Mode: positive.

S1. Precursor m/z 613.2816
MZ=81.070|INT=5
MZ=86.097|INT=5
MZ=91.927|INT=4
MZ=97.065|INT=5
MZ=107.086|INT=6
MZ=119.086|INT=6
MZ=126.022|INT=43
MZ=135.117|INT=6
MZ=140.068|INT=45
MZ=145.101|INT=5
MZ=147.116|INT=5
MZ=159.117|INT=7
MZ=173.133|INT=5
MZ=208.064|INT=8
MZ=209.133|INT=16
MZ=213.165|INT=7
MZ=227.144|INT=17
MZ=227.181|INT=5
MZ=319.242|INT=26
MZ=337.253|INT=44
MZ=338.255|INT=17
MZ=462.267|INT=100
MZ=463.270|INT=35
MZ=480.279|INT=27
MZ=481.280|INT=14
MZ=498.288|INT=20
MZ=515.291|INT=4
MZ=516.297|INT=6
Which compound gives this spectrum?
Tentatively 3-Sulfocholyltaurine, CC(CCC(=O)NCCS(=O)(=O)O)C1CCC2C3C(O)CC4CC(OS(=O)(=O)O)CCC4(C)C3CC(O)C12C or a related isomer (C26H45NO10S2, [M+NH4]+). Likely class: Steroids and steroid derivatives. (p = 0.52). tR 4.5 min.
Fragment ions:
  516.297 C26H46NO7S+
  462.267 C22H40NO9+
  227.181 C14H27S+
  227.144 C16H19O+
  213.165 C16H21+
  208.064 C7H14NO4S+
  173.133 C13H17+
  159.117 C12H15+
  147.116 C11H15+
  145.101 C11H13+
  135.117 C10H15+
  126.022 C2H8NO3S+
  119.086 C9H11+
  107.086 C8H11+
  97.065 C6H9O+
  86.097 C5H12N+
  81.070 C6H9+
Chance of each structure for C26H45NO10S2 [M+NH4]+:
  3-Sulfocholyltaurine, CC(CCC(=O)NCCS(=O)(=O)O)C1CCC2C3C(O)CC4CC(OS(=O)(=O)O)CCC4(C)C3CC(O)C12C, p=0.28
  CC(CCC(=O)NCCS(=O)(=O)O)C1CCC2C3C(OS(=O)(=O)O)CC4CC(O)CCC4(C)C3CC(O)C12C, p=0.14
  CC(CCC(=O)NCCS(=O)(=O)O)C1CCC2C3C(O)CC4CC(O)CCC4(C)C3CC(OS(=O)(=O)O)C12C (in silico), p=0.03
  other, p=0.55

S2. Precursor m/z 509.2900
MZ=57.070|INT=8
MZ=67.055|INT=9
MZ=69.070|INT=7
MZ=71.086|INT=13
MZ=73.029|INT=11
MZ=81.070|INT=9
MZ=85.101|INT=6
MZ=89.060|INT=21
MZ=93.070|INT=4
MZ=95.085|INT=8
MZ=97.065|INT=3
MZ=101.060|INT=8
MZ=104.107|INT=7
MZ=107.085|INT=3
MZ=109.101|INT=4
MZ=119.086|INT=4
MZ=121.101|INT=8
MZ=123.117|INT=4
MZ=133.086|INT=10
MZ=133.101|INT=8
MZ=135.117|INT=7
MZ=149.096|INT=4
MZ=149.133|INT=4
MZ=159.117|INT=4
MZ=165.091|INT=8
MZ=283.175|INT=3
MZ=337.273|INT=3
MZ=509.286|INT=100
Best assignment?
Tentative composition C29H42NaO6+. This ion alone may not settle the call. (p = 0.71). tR 5.6 min.
Fragment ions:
  509.286 precursor
  165.091 C10H13O2+
  159.117 C12H15+
  149.133 C11H17+
  149.096 C10H13O+
  135.117 C10H15+
  133.101 C10H13+
  123.117 C9H15+
  121.101 C9H13+
  119.086 C9H11+
  109.101 C8H13+
  107.085 C8H11+
  101.060 C5H9O2+
  97.065 C6H9O+
  95.085 C7H11+
  93.070 C7H9+
  85.101 C6H13+
  81.070 C6H9+
  73.029 C3H5O2+
  71.086 C5H11+
  69.070 C5H9+
  67.055 C5H7+
  57.070 C4H9+

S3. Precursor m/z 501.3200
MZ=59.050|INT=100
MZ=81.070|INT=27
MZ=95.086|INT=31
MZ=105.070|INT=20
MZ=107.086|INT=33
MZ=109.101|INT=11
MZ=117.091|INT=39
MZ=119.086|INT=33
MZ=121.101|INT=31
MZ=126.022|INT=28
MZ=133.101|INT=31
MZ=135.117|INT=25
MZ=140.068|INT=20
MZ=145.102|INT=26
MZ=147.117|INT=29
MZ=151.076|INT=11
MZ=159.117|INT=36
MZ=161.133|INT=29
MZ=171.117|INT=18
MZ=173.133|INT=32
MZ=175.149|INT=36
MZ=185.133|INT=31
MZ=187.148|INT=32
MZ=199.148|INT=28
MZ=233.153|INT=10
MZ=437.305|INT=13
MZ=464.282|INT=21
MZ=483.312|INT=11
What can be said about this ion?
C30H45O6+; most likely C30H44O6 as [M+H]+. No structure assigned. (p = 0.82). tR 4.0 min.
Fragment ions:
  483.312 C30H43O5+
  437.305 C29H41O3+
  233.153 C15H21O2+
  199.148 C15H19+
  187.148 C14H19+
  185.133 C14H17+
  175.149 C13H19+
  173.133 C13H17+
  171.117 C13H15+
  161.133 C12H17+
  159.117 C12H15+
  151.076 C9H11O2+
  147.117 C11H15+
  145.102 C11H13+
  135.117 C10H15+
  133.101 C10H13+
  121.101 C9H13+
  119.086 C9H11+
  117.091 C6H13O2+
  109.101 C8H13+
  107.086 C8H11+
  105.070 C8H9+
  95.086 C7H11+
  81.070 C6H9+
  59.050 C3H7O+

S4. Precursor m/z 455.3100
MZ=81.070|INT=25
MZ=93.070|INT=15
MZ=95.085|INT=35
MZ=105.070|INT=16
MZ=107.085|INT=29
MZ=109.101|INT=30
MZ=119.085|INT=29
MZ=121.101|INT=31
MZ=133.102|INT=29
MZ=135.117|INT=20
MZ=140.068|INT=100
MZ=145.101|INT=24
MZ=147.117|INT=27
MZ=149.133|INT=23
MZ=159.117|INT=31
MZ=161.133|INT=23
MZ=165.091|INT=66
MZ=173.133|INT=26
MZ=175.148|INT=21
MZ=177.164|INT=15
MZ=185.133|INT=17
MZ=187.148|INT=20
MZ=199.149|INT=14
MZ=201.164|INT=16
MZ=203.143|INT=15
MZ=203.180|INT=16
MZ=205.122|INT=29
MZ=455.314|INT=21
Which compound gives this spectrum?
Fragments with one fitting formula: 173.133 C13H17+, 161.133 C12H17+, 159.117 C12H15+, 149.133 C11H17+, 147.117 C11H15+, 145.101 C11H13+, 135.117 C10H15+, 133.102 C10H13+, 121.101 C9H13+, 119.085 C9H11+, 109.101 C8H13+, 107.085 C8H11+, 105.070 C8H9+, 95.085 C7H11+, 93.070 C7H9+, 81.070 C6H9+. tR 4.6 min.

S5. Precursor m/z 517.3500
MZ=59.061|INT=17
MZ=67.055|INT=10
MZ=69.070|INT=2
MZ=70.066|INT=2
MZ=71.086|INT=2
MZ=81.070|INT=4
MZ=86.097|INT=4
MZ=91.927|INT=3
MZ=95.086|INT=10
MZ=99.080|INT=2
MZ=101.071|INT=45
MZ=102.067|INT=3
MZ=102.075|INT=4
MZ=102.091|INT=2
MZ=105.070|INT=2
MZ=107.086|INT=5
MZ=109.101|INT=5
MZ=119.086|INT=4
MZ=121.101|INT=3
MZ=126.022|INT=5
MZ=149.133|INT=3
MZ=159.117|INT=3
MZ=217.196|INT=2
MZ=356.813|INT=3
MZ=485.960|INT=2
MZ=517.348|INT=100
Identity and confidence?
Tentative composition C31H49O6+. This scan alone may not settle the call. tR 4.8 min.

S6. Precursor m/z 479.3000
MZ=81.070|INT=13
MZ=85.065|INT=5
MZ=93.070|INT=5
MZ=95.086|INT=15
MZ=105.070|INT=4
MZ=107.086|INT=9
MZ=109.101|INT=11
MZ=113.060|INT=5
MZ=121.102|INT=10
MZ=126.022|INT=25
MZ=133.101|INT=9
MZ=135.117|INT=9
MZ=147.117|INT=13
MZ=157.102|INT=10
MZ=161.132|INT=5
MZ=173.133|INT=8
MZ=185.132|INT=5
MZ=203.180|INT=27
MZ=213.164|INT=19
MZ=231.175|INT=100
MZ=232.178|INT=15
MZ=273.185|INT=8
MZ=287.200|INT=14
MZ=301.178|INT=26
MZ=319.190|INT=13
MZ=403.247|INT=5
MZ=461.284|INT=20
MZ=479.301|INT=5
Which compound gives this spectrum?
Tentative composition C27H43O7+. (p = 0.83). tR 4.4 min.
Fragment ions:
  479.301 precursor
  403.247 C24H35O5+
  319.190 C19H27O4+
  301.178 C19H25O3+
  287.200 C19H27O2+
  273.185 C18H25O2+
  231.175 C16H23O+
  213.164 C16H21+
  203.180 C15H23+
  185.132 C14H17+
  173.133 C13H17+
  161.132 C12H17+
  157.102 C12H13+
  147.117 C11H15+
  135.117 C10H15+
  133.101 C10H13+
  121.102 C9H13+
  113.060 C6H9O2+
  109.101 C8H13+
  107.086 C8H11+
  105.070 C8H9+
  95.086 C7H11+
  93.070 C7H9+
  85.065 C5H9O+
  81.070 C6H9+

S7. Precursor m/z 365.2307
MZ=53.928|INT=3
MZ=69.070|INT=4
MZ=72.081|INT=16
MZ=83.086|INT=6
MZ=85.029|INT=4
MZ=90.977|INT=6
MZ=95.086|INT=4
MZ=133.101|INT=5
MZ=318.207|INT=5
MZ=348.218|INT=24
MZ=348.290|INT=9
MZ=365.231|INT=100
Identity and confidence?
Fragments with one fitting formula: 95.086 C7H11+, 85.029 C4H5O2+, 83.086 C6H11+, 72.081 C4H10N+, 69.070 C5H9+. tR 4.6 min.

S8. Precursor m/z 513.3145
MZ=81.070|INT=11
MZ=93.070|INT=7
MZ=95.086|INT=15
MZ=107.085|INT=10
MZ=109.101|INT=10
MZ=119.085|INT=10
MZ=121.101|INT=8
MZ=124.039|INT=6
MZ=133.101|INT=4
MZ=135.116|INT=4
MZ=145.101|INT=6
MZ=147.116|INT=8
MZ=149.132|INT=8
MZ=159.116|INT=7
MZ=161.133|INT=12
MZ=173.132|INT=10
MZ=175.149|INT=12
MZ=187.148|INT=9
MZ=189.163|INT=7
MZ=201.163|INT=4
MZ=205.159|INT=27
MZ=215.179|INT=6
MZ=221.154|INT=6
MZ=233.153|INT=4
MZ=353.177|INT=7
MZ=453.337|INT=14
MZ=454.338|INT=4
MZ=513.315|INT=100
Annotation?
Tentative formulas, best first: C31H46O4P+, score 0.51. The first would be C31H45O4P as [M+H]+. Under C31H46O4P+: main product ions: 215.179 C16H23+, 205.159 C14H21O+, 201.163 C15H21+, 189.163 C14H21+, 187.148 C14H19+, 175.149 C13H19+, 173.132 C13H17+, 161.133 C12H17+, 159.116 C12H15+, 149.132 C11H17+, 147.116 C11H15+, 145.101 C11H13+, 135.116 C10H15+, 133.101 C10H13+, 121.101 C9H13+, 119.085 C9H11+, 109.101 C8H13+, 107.085 C8H11+, 95.086 C7H11+, 93.070 C7H9+, 81.070 C6H9+. tR 4.8 min.

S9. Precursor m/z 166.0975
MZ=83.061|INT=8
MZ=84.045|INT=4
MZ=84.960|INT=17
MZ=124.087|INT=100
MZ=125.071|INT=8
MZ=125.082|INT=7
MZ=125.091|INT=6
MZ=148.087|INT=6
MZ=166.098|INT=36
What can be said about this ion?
C8H12N3O+; most likely C8H11N3O as [M+H]+. No structure assigned. (p = 0.86). tR 5.2 min.
Fragment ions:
  166.098 precursor
  148.087 C8H10N3+
  125.071 C6H9N2O+
  124.087 C6H10N3+
  84.045 C4H6NO+
  83.061 C4H7N2+
Chance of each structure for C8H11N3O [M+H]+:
  N-(2,4-diaminophenyl)acetamide, CC(=O)Nc1ccc(N)cc1N, p=0.08
  CC(=O)Nc1cnc(C)nc1C (in silico), p=0.05
  N-(2,5-dimethylpyrimidin-4-yl)acetamide, CC(=O)Nc1nc(C)ncc1C (in silico), p=0.03
  other, p=0.84

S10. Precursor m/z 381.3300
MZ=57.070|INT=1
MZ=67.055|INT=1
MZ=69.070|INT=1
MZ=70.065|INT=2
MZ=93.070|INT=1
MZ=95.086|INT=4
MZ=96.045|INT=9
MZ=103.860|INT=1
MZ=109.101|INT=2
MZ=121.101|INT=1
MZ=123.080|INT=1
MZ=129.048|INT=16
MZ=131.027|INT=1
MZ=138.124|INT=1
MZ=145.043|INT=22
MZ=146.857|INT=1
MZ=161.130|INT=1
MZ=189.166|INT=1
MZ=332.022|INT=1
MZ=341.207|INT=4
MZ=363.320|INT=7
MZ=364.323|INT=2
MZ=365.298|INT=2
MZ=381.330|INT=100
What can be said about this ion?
Neutral losses: H2O to 363.320. Fragments with one fitting formula: 121.101 C9H13+, 109.101 C8H13+, 95.086 C7H11+, 70.065 C4H8N+, 69.070 C5H9+, 67.055 C5H7+, 57.070 C4H9+. tR 5.2 min.

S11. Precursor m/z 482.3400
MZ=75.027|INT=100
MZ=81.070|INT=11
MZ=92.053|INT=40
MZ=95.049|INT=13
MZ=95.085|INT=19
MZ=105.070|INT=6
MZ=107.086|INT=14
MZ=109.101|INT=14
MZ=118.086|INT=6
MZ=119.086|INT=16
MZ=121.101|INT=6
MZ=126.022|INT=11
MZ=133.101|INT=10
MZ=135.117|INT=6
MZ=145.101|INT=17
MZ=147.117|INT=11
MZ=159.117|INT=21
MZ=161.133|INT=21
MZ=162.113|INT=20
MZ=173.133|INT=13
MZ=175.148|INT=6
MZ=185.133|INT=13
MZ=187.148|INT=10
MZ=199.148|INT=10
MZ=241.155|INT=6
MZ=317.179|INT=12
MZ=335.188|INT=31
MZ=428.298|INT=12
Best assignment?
Fragments with one fitting formula: 173.133 C13H17+, 161.133 C12H17+, 159.117 C12H15+, 147.117 C11H15+, 145.101 C11H13+, 135.117 C10H15+, 133.101 C10H13+, 121.101 C9H13+, 119.086 C9H11+, 118.086 C5H12NO2+, 109.101 C8H13+, 107.086 C8H11+, 105.070 C8H9+, 95.085 C7H11+, 81.070 C6H9+. tR 4.2 min.

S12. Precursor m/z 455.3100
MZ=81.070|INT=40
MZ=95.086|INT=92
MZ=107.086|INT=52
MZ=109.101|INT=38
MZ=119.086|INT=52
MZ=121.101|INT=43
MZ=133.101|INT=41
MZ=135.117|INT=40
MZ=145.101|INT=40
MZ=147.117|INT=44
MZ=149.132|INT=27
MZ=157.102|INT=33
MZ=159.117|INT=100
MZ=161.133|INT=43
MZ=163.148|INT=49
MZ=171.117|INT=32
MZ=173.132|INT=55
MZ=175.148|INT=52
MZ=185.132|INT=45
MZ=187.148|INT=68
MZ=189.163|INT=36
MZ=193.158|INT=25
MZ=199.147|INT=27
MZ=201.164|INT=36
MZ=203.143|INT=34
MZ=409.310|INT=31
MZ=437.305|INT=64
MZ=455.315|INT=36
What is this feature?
Tentative formulas, best first: C24H43N2O6+, score 0.11. Fragments with one fitting formula: 173.132 C13H17+, 171.117 C13H15+, 163.148 C12H19+, 161.133 C12H17+, 159.117 C12H15+, 157.102 C12H13+, 149.132 C11H17+, 147.117 C11H15+, 145.101 C11H13+, 135.117 C10H15+, 133.101 C10H13+, 121.101 C9H13+, 119.086 C9H11+, 109.101 C8H13+, 107.086 C8H11+, 95.086 C7H11+, 81.070 C6H9+. tR 4.3 min.

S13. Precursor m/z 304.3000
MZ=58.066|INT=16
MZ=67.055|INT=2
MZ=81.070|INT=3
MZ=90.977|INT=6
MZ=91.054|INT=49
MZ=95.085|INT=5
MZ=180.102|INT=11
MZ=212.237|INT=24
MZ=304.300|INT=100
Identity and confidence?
[M]+ of C21H38N; probably Benzododecinium, CCCCCCCCCCCC[N+](C)(C)Cc1ccccc1 or a near isomer. Likely class: Benzene and substituted derivatives. (p = 0.79). tR 4.8 min.
Fragment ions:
  304.300 precursor
  212.237 C14H30N+
  95.085 C7H11+
  91.054 C7H7+
  81.070 C6H9+
  67.055 C5H7+
  58.066 C3H8N+
Chance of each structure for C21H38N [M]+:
  Benzododecinium, CCCCCCCCCCCC[N+](C)(C)Cc1ccccc1, p=0.79
  other, p=0.21

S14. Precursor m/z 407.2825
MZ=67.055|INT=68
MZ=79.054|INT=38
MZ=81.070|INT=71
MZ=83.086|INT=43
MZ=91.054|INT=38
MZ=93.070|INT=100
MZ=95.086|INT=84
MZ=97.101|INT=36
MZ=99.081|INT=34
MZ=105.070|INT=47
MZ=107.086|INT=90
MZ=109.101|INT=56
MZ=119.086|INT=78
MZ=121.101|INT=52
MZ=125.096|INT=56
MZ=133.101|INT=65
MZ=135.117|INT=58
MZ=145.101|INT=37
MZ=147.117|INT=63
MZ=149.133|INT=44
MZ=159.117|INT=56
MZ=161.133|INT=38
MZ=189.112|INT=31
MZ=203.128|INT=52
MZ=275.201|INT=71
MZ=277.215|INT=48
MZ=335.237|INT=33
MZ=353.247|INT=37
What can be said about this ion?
Tentative composition C24H39O5+. This scan alone may not settle the call. (p = 0.76). tR 4.4 min.
Fragment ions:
  353.247 C24H33O2+
  335.237 C24H31O+
  277.215 C18H29O2+
  275.201 C18H27O2+
  203.128 C10H19O4+
  189.112 C9H17O4+
  161.133 C12H17+
  159.117 C12H15+
  149.133 C11H17+
  147.117 C11H15+
  145.101 C11H13+
  135.117 C10H15+
  133.101 C10H13+
  125.096 C8H13O+
  121.101 C9H13+
  119.086 C9H11+
  109.101 C8H13+
  107.086 C8H11+
  105.070 C8H9+
  99.081 C6H11O+
  97.101 C7H13+
  95.086 C7H11+
  93.070 C7H9+
  91.054 C7H7+
  83.086 C6H11+
  81.070 C6H9+
  79.054 C6H7+
  67.055 C5H7+

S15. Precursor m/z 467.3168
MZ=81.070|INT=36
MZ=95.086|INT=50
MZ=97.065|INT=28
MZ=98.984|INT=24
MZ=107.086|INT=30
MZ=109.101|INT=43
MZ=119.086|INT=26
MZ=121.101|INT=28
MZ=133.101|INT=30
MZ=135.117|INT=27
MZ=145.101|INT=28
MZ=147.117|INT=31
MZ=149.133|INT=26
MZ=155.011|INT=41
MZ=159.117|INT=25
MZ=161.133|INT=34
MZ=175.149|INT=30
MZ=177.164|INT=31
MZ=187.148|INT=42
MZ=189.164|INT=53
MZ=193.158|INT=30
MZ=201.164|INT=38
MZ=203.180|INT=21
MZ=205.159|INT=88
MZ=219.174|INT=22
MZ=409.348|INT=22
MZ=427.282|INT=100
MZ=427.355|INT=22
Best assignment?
Ion formula C30H43O4+; adduct and structure open. This scan alone may not settle the call. (p = 0.91). tR 5.2 min.
Fragment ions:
  427.282 C27H39O4+
  219.174 C15H23O+
  205.159 C14H21O+
  203.180 C15H23+
  201.164 C15H21+
  193.158 C13H21O+
  189.164 C14H21+
  187.148 C14H19+
  177.164 C13H21+
  175.149 C13H19+
  161.133 C12H17+
  159.117 C12H15+
  149.133 C11H17+
  147.117 C11H15+
  145.101 C11H13+
  135.117 C10H15+
  133.101 C10H13+
  121.101 C9H13+
  119.086 C9H11+
  109.101 C8H13+
  107.086 C8H11+
  97.065 C6H9O+
  95.086 C7H11+
  81.070 C6H9+

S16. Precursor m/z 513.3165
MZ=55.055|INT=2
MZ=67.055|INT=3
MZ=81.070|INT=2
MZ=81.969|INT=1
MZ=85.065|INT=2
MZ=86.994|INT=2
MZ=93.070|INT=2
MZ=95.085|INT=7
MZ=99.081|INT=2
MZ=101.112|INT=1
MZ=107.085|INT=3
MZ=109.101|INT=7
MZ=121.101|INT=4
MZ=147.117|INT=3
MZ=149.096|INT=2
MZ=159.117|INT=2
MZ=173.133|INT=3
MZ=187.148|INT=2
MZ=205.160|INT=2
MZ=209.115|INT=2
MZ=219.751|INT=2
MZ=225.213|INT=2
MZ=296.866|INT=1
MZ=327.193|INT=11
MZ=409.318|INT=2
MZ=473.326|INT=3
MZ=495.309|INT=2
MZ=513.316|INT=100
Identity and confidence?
C29H46NaO6+; most likely C29H46O6 as [M+Na]+. No structure assigned. This scan alone may not settle the call. (p = 0.83). tR 4.6 min.
Fragment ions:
  513.316 precursor
  495.309 C29H44NaO5+
  209.115 C10H18NaO3+
  205.160 C14H21O+
  187.148 C14H19+
  173.133 C13H17+
  159.117 C12H15+
  149.096 C10H13O+
  147.117 C11H15+
  121.101 C9H13+
  109.101 C8H13+
  107.085 C8H11+
  99.081 C6H11O+
  95.085 C7H11+
  93.070 C7H9+
  85.065 C5H9O+
  81.070 C6H9+
  67.055 C5H7+
  55.055 C4H7+

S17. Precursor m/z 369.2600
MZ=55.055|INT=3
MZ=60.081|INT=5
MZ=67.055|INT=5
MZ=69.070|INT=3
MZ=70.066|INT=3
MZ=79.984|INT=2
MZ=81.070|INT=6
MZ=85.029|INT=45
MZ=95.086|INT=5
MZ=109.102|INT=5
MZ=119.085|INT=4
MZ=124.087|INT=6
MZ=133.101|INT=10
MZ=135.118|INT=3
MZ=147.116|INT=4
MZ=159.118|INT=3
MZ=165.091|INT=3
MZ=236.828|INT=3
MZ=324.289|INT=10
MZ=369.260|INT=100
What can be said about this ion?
Tentative composition C19H38NaO5+. (p = 0.54). tR 4.6 min.
Fragment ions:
  369.260 precursor
  165.091 C10H13O2+
  159.118 C12H15+
  147.116 C11H15+
  135.118 C10H15+
  133.101 C10H13+
  119.085 C9H11+
  109.102 C8H13+
  95.086 C7H11+
  85.029 C4H5O2+
  81.070 C6H9+
  69.070 C5H9+
  67.055 C5H7+
  55.055 C4H7+

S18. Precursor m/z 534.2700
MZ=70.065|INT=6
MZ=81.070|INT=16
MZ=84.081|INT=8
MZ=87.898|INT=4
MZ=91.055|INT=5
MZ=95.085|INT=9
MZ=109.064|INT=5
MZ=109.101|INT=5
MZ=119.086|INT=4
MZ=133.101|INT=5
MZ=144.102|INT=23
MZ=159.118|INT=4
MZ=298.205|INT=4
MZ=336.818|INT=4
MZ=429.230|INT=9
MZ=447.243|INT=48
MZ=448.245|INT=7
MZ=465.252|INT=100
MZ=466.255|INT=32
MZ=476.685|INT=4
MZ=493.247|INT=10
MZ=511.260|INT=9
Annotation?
Tentative formulas, best first: C28H40NO9+, score 0.21. Fragments with one fitting formula: 133.101 C10H13+, 95.085 C7H11+, 84.081 C5H10N+, 81.070 C6H9+, 70.065 C4H8N+. tR 4.1 min.

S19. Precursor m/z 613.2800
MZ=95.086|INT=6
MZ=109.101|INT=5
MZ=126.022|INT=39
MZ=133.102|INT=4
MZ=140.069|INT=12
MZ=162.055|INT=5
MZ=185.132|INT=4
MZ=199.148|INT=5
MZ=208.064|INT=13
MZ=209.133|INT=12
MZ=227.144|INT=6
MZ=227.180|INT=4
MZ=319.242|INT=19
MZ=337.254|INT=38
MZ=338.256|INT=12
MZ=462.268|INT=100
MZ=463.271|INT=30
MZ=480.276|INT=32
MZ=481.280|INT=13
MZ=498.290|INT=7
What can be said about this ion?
Tentatively 3-Sulfocholyltaurine, CC(CCC(=O)NCCS(=O)(=O)O)C1CCC2C3C(O)CC4CC(OS(=O)(=O)O)CCC4(C)C3CC(O)C12C or a related isomer (C26H45NO10S2, [M+NH4]+). Likely class: Steroids and steroid derivatives. (p = 0.52). tR 4.3 min.
Fragment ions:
  498.290 C23H48NO6S2+
  227.180 C17H23+
  227.144 C16H19O+
  208.064 C7H14NO4S+
  199.148 C15H19+
  185.132 C14H17+
  162.055 C9H8NO2+
  133.102 C10H13+
  126.022 C2H8NO3S+
  109.101 C8H13+
  95.086 C7H11+
Chance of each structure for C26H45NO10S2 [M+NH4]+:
  3-Sulfocholyltaurine, CC(CCC(=O)NCCS(=O)(=O)O)C1CCC2C3C(O)CC4CC(OS(=O)(=O)O)CCC4(C)C3CC(O)C12C, p=0.28
  CC(CCC(=O)NCCS(=O)(=O)O)C1CCC2C3C(OS(=O)(=O)O)CC4CC(O)CCC4(C)C3CC(O)C12C, p=0.14
  CC(CCC(=O)NCCS(=O)(=O)O)C1CCC2C3C(O)CC4CC(O)CCC4(C)C3CC(OS(=O)(=O)O)C12C (in silico), p=0.03
  other, p=0.55

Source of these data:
Species: Mus musculus
Acquired on: Q Exactive
Preparation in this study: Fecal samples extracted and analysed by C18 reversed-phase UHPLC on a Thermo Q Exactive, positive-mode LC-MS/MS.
Run details: time: day 4 of sleep disruption; method: C18 RP UHPLC, Q Exactive, positive mode; treatment: control (no sleep disruption); medium: regular chow diet; latitude and longitude as deposited: 42.06 N, 87.67 W; material: feces; strain: C57BL/6N
Study: ONR MouseStudy
